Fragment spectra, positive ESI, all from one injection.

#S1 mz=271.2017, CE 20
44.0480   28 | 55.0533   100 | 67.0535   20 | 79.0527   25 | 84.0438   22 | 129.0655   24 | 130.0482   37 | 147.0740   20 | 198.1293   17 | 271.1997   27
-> By mass alone: 147.0740 C5H11N2O3+, 55.0533 C4H7+, 44.0480 C2H6N+. The spectrum may be mixed. RT 506 s.

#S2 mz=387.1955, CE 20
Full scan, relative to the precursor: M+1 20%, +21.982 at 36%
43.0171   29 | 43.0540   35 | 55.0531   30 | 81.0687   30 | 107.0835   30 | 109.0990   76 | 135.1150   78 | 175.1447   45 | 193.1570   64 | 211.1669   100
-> Ion C19H31O8+, likely [M+H]+ of C19H30O8; structure open. This scan alone may not settle the call. Confidence 0.86. RT 507 s.
Assigned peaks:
  m/z 43.0171 C2H3O+
  m/z 43.0540 C3H7+
  m/z 55.0531 C4H7+
  m/z 81.0687 C6H9+
  m/z 107.0835 C8H11+
  m/z 109.0990 C8H13+
  m/z 135.1150 C10H15+
  m/z 193.1570 C13H21O+
  m/z 211.1669 C13H23O2+

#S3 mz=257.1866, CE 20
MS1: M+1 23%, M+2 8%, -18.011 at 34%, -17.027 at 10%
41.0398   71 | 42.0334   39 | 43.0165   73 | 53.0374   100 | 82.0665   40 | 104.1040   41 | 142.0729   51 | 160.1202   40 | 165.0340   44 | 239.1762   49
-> Neutral losses: H2O to 239.1762. By mass alone: 82.0665 C5H8N+, 43.0165 C2H3O+, 42.0334 C2H4N+, 41.0398 C3H5+. Formula candidates: C13H25N2O3+ (score 0.15, explains 77%). RT 507 s.

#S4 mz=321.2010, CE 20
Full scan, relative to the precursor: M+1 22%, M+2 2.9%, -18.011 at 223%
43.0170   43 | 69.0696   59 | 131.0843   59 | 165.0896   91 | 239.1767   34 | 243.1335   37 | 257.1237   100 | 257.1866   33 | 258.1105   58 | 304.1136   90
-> Neutral losses: CH2O2 + H2O to 257.1866. By mass alone: 69.0696 C5H9+, 43.0170 C2H3O+. RT 507 s.

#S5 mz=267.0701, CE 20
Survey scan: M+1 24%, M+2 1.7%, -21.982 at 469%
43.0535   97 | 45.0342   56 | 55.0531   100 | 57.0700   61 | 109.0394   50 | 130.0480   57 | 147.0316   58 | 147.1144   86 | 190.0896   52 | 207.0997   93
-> Ion formula C13H12N2NaO3+; adduct and structure open. Another ion of the same compound would help confirm this. RT 508 s.

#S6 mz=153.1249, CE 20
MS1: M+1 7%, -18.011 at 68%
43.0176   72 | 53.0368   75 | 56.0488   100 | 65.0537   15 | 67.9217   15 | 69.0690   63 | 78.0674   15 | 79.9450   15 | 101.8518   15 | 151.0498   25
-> Tentative composition C10H17O+. Possibly formed in the source. Some main peaks are unassigned, so the spectrum may be mixed. RT 508 s.

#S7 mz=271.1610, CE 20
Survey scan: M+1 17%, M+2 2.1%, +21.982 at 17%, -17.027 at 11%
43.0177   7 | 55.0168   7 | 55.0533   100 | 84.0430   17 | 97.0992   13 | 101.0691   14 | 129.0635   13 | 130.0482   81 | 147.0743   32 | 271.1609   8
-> A weak lead: FA 8:1 amide of glutamine, C13H22N2O4, [M+H]+. Confidence 0.54. RT 509 s.
Assigned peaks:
  m/z 43.0177 C2H3O+
  m/z 55.0168 C3H3O+
  m/z 55.0533 C4H7+
  m/z 84.0430 C4H6NO+
  m/z 97.0992 C7H13+
  m/z 101.0691 C4H9N2O+
  m/z 129.0635 C5H9N2O2+
  m/z 130.0482 C5H8NO3+
  m/z 147.0743 C5H11N2O3+
  m/z 271.1609 precursor

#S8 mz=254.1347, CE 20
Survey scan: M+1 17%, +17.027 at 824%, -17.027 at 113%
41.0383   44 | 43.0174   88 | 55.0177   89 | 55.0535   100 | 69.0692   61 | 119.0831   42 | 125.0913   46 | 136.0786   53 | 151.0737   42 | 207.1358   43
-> Tentative composition C13H20NO4+. This scan alone may not settle the call. Confidence 0.79. RT 511 s.
Assigned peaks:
  m/z 41.0383 C3H5+
  m/z 43.0174 C2H3O+
  m/z 55.0177 C3H3O+
  m/z 55.0535 C4H7+
  m/z 69.0692 C5H9+
  m/z 119.0831 C9H11+
  m/z 151.0737 C9H11O2+

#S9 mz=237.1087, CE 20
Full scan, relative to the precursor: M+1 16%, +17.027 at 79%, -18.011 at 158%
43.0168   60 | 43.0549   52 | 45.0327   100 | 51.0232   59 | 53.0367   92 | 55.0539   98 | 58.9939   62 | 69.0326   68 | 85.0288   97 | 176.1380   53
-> By mass alone: 85.0288 C4H5O2+, 55.0539 C4H7+, 51.0232 C4H3+, 45.0327 C2H5O+, 43.0549 C3H7+, 43.0168 C2H3O+. RT 511 s.

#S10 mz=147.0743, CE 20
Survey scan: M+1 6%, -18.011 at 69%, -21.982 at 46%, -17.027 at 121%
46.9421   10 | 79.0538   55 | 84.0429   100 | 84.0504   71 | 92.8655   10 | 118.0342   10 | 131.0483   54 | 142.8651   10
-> Tentative composition C5H11N2O3+. Another ion of the same compound would help confirm this. Some main peaks are unassigned, so the spectrum may be mixed. RT 512 s.

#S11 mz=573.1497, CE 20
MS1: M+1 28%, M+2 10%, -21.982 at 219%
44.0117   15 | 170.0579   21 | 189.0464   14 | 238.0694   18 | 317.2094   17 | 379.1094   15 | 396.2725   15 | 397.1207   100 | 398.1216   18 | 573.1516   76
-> Neutral losses: C6H8O6 to 397.1207. RT 512 s.

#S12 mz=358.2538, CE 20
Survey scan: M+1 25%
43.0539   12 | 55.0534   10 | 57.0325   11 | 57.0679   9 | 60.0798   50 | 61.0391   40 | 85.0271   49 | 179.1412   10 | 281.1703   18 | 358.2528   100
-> Tentative composition C19H36NO5+. Confidence 0.58. RT 513 s.
Assigned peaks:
  m/z 43.0539 C3H7+
  m/z 55.0534 C4H7+
  m/z 57.0325 C3H5O+
  m/z 57.0679 C4H9+
  m/z 60.0798 C3H10N+
  m/z 85.0271 C4H5O2+
  m/z 179.1412 C12H19O+
  m/z 281.1703 C16H25O4+
  m/z 358.2528 precursor

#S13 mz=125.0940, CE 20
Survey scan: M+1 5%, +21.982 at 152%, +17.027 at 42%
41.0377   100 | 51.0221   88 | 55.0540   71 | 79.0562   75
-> Tentative composition C8H13O+. Confidence 0.52. RT 513 s.
Assigned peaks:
  m/z 41.0377 C3H5+
  m/z 51.0221 C4H3+
  m/z 55.0540 C4H7+

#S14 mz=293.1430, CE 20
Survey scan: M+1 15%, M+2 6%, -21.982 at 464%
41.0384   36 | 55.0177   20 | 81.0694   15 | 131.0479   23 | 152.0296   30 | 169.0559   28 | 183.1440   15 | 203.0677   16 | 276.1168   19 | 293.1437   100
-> A weak lead: FA 8:1 amide of glutamine, C13H22N2O4, [M+Na]+. Another ion of the same compound would help confirm this. Confidence 0.51. RT 514 s.
Assigned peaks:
  m/z 41.0384 C3H5+
  m/z 55.0177 C3H3O+
  m/z 81.0694 C6H9+
  m/z 152.0296 C5H7NNaO3+
  m/z 169.0559 C5H10N2NaO3+
  m/z 203.0677 C10H12NaO3+
  m/z 276.1168 C13H19NNaO4+
  m/z 293.1437 precursor

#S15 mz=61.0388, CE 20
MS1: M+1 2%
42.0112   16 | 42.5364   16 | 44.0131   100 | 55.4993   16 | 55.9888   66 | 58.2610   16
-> Tentative composition CH5N2O+. RT 514 s.

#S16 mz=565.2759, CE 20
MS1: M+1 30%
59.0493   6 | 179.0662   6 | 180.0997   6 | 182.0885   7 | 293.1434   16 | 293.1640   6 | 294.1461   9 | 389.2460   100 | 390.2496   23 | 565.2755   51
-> Neutral losses: C6H8O6 to 389.2460. By mass alone: 59.0493 C3H7O+. RT 514 s.

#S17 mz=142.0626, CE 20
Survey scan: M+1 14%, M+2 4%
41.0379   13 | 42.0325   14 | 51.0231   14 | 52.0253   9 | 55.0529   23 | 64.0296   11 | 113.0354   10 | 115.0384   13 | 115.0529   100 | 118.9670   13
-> Tentative composition C10H8N+. This scan alone may not settle the call. Confidence 0.71. RT 514 s.
Assigned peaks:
  m/z 42.0325 C2H4N+
  m/z 51.0231 C4H3+
  m/z 115.0529 C9H7+

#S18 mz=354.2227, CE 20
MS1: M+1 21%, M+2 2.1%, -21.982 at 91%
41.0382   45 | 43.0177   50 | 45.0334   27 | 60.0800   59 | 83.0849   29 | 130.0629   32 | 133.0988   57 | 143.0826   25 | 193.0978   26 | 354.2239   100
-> Tentative composition C19H32NO5+. This scan alone may not settle the call. Confidence 0.68. RT 515 s.
Assigned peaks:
  m/z 41.0382 C3H5+
  m/z 43.0177 C2H3O+
  m/z 45.0334 C2H5O+
  m/z 60.0800 C3H10N+
  m/z 83.0849 C6H11+
  m/z 130.0629 C9H8N+
  m/z 133.0988 C10H13+
  m/z 354.2239 precursor

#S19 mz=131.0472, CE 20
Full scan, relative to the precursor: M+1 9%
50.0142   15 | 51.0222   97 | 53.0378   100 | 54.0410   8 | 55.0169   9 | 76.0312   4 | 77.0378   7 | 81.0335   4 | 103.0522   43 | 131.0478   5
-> Ion formula C9H7O+; adduct and structure open. Possibly formed in the source. Confidence 0.99. RT 515 s.
Assigned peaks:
  m/z 51.0222 C4H3+
  m/z 55.0169 C3H3O+
  m/z 77.0378 C6H5+
  m/z 81.0335 C5H5O+
  m/z 103.0522 C8H7+
  m/z 131.0478 precursor

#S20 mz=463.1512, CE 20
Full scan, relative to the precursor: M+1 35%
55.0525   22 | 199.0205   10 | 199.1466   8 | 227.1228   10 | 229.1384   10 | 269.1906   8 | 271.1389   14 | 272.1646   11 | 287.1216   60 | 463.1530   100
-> Ion C21H28NaO10+, likely [M+Na]+ of C21H28O10; structure open. Class: Organooxygen compounds. Another ion of the same compound would help confirm this. Confidence 0.82. RT 516 s.
Assigned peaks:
  m/z 55.0525 C4H7+
  m/z 227.1228 C10H20NaO4+
  m/z 229.1384 C10H22NaO4+
  m/z 271.1389 C10H23O8+
  m/z 287.1216 C15H20NaO4+
  m/z 463.1530 precursor

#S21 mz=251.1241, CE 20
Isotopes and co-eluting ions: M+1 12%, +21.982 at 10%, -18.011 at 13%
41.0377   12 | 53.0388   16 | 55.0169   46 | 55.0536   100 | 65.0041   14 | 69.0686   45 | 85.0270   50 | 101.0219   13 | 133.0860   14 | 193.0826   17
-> Tentative composition C14H19O4+. This scan alone may not settle the call. Confidence 0.90. RT 516 s.
Assigned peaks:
  m/z 41.0377 C3H5+
  m/z 53.0388 C4H5+
  m/z 55.0169 C3H3O+
  m/z 55.0536 C4H7+
  m/z 69.0686 C5H9+
  m/z 85.0270 C4H5O2+
  m/z 101.0219 C4H5O3+

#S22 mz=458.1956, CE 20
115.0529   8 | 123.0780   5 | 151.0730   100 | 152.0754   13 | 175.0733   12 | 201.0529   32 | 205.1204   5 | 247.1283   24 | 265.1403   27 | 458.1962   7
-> Ion C21H32NO10+, likely [M+NH4]+ of C21H28O10; structure open. This scan alone may not settle the call. Confidence 0.72. RT 516 s.
Assigned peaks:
  m/z 115.0529 C9H7+
  m/z 123.0780 C8H11O+
  m/z 151.0730 C9H11O2+
  m/z 175.0733 C11H11O2+
  m/z 201.0529 C12H9O3+
  m/z 205.1204 C13H17O2+
  m/z 265.1403 C15H21O4+
  m/z 458.1962 precursor
Ranked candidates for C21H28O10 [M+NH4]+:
  gamma-CEHC glucuronide, Cc1c(OC2OC(C(=O)O)C(O)C(O)C2O)cc2c(c1C)OC(C)(CCC(=O)O)CC2 (11%)
  other (89%)

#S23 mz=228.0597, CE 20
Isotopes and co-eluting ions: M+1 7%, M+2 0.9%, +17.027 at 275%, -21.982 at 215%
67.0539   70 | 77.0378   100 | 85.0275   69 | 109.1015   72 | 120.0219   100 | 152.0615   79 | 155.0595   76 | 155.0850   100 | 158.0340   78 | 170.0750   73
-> Ion formula C11H11NNaO3+; adduct and structure open. Another ion of the same compound would help confirm this. RT 516 s.

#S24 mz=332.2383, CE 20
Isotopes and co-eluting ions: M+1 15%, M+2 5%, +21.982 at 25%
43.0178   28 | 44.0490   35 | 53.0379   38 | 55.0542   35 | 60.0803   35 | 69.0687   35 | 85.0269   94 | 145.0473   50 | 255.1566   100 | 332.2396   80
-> Tentative composition C17H34NO5+. This scan alone may not settle the call. Confidence 0.77. RT 517 s.
Assigned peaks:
  m/z 43.0178 C2H3O+
  m/z 44.0490 C2H6N+
  m/z 53.0379 C4H5+
  m/z 55.0542 C4H7+
  m/z 60.0803 C3H10N+
  m/z 69.0687 C5H9+
  m/z 85.0269 C4H5O2+
  m/z 145.0473 C6H9O4+
  m/z 255.1566 C14H23O4+
  m/z 332.2396 precursor

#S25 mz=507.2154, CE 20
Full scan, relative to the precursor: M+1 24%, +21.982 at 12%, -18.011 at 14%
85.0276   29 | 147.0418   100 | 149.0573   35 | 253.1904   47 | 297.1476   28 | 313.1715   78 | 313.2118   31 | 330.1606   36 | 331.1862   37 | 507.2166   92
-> Neutral losses: C6H8O6 to 331.1862. RT 517 s.

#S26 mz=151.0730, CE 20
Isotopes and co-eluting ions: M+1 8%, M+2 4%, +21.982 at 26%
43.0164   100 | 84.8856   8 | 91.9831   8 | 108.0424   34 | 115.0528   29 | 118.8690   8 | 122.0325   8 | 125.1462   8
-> Ion formula C9H11O2+; adduct and structure open. This scan alone may not settle the call. Confidence 0.94. RT 517 s.
Assigned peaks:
  m/z 43.0164 C2H3O+
  m/z 115.0528 C9H7+

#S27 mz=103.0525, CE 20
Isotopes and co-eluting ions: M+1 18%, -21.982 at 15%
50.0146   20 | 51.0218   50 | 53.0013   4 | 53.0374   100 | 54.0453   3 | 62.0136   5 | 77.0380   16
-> Tentative composition C8H7+. Confidence 0.68. RT 517 s.
Assigned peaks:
  m/z 51.0218 C4H3+
  m/z 53.0374 C4H5+
  m/z 77.0380 C6H5+

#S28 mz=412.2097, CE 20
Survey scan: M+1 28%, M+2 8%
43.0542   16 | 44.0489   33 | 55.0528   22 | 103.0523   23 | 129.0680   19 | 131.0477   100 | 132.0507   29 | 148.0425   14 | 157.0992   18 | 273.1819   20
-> By mass alone: 55.0528 C4H7+, 44.0489 C2H6N+, 43.0542 C3H7+. RT 518 s.

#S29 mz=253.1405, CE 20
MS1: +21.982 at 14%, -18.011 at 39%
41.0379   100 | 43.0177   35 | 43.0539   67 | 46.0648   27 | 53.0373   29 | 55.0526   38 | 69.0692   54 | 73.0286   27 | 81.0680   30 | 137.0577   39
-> By mass alone: 73.0286 C3H5O2+, 69.0692 C5H9+, 55.0526 C4H7+, 46.0648 C2H8N+, 43.0539 C3H7+, 43.0177 C2H3O+, 41.0379 C3H5+. RT 518 s.

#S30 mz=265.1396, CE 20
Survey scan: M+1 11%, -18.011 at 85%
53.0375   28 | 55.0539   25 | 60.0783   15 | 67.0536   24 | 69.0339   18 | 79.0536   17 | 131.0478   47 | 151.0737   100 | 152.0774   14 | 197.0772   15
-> Ion formula C15H21O4+; adduct and structure open. This scan alone may not settle the call. Confidence 0.96. RT 519 s.
Assigned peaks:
  m/z 53.0375 C4H5+
  m/z 55.0539 C4H7+
  m/z 67.0536 C5H7+
  m/z 69.0339 C4H5O+
  m/z 79.0536 C6H7+
  m/z 131.0478 C9H7O+
  m/z 151.0737 C9H11O2+
Ranked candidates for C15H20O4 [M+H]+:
  Gamma-CEHC, Cc1c(O)cc2c(c1C)OC(C)(CCC(=O)O)CC2 (8%)
  Cc1cc(O)c(C)c2c1OC(C)(CCC(=O)O)CC2 (6%)
  other (86%)

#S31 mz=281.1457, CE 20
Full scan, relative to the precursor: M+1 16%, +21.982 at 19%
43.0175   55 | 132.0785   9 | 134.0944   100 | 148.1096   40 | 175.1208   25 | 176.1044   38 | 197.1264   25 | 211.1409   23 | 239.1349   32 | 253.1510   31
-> Ion formula C14H21N2O4+; adduct and structure open. Class: Carboxylic acids and derivatives. This scan alone may not settle the call. Confidence 0.93. RT 519 s.
Assigned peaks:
  m/z 43.0175 C2H3O+
  m/z 132.0785 C9H10N+
  m/z 134.0944 C9H12N+
  m/z 148.1096 C10H14N+
  m/z 175.1208 C11H15N2+
  m/z 176.1044 C11H14NO+
  m/z 197.1264 C10H17N2O2+
  m/z 211.1409 C11H19N2O2+
  m/z 253.1510 C13H21N2O3+
Ranked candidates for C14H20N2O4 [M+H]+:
  CC(=O)NC(CCCCn1c(C)ccc1C=O)C(=O)O (in silico) (11%)
  CC(=O)NC1C=CC(CCC(NC(C)=O)C(=O)O)C=C1 (7%)
  CC(=O)NC(CCCCn1cccc1C(C)=O)C(=O)O (in silico) (3%)
  other (79%)

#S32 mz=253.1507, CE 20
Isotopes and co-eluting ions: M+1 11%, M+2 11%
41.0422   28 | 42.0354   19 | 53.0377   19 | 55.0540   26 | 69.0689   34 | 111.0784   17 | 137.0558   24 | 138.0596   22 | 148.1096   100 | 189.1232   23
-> By mass alone: 69.0689 C5H9+, 55.0540 C4H7+, 42.0354 C2H4N+. Formula candidates: C13H21N2O3+ (score 0.08, explains 84%). RT 520 s.

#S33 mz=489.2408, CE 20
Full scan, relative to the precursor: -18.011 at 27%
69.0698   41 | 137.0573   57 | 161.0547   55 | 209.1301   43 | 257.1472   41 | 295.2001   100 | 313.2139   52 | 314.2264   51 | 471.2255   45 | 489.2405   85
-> Tentative composition C27H37O8+. Another ion of the same compound would help confirm this. Some main peaks are unassigned, so the spectrum may be mixed. RT 520 s.

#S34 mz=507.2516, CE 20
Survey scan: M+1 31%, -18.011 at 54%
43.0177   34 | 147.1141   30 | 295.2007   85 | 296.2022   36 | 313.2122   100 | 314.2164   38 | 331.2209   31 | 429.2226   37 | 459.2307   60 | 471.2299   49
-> Tentative composition C27H39O9+. Another ion of the same compound would help confirm this. Confidence 0.60. RT 521 s.
Assigned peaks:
  m/z 43.0177 C2H3O+
  m/z 295.2007 C21H27O+
  m/z 313.2122 C21H29O2+
  m/z 429.2226 C25H33O6+
  m/z 459.2307 C26H35O7+
  m/z 471.2299 C27H35O7+

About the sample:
Sample origin: Homo sapiens
MS platform: Bruker TIMS tof MS
Preparation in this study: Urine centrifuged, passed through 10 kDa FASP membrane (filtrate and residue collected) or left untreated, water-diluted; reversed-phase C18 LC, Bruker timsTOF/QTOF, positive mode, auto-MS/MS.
This injection: extract: untreated raw urine; material: urine; factor: Metabolite peak Area; chromatography: Reversed phase; Bruker Intensity Solo 1.8 C18-2 (2.1 × 100 mm 1.8 μm 90 Å); sample source: Urine
Data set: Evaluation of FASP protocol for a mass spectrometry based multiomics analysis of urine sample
